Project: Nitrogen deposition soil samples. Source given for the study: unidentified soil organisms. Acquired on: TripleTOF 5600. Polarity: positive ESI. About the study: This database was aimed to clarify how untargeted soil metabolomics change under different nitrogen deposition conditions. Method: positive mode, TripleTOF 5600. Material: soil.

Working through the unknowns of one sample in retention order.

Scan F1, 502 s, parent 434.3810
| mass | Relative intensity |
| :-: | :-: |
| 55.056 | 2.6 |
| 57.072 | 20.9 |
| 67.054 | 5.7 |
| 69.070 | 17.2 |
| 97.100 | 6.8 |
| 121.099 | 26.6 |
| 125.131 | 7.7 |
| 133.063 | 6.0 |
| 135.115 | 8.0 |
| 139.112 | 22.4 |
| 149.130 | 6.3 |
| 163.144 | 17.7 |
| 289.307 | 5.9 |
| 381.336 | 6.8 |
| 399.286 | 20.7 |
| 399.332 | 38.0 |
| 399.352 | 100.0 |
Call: Low-mass fragments fit 125.131 C9H17+, 97.100 C7H13+, 69.070 C5H9+. No formula scored well. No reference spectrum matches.

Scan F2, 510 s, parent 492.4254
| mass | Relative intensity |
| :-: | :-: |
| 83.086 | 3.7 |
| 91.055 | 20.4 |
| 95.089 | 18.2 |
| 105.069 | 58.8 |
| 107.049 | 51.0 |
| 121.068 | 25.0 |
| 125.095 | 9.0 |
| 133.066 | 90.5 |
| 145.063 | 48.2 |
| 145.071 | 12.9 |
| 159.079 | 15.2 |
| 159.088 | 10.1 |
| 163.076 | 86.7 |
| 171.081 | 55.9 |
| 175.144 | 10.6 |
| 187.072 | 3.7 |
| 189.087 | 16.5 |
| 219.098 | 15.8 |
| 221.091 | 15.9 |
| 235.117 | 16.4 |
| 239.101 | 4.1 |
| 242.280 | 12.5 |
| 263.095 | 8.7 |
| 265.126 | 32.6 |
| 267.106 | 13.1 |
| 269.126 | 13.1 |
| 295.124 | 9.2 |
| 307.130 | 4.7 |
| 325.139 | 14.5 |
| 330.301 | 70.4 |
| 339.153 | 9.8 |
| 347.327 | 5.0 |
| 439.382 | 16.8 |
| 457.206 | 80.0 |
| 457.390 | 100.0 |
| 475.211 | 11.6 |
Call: Mass differences fit H2O + NH3 to 457.390. Ranked ion formulas (unconfirmed): C27H58NO6+, score 0.44. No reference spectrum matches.

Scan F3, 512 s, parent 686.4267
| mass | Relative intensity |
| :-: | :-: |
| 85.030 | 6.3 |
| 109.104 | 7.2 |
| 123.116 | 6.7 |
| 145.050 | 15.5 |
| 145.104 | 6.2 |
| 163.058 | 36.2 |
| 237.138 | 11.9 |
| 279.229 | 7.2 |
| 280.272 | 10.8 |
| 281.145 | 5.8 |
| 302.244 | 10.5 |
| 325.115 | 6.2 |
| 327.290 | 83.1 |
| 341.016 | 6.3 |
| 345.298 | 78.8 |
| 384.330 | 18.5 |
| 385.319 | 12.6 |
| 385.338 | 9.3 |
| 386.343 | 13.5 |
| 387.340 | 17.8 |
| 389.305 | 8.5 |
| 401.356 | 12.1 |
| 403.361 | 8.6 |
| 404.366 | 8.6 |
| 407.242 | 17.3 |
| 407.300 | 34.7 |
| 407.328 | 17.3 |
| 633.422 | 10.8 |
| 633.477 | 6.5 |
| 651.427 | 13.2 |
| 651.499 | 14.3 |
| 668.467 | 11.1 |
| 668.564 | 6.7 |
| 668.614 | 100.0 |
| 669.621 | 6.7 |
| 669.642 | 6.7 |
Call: Low-mass fragments fit 85.030 C4H5O2+. No formula scored well. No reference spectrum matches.
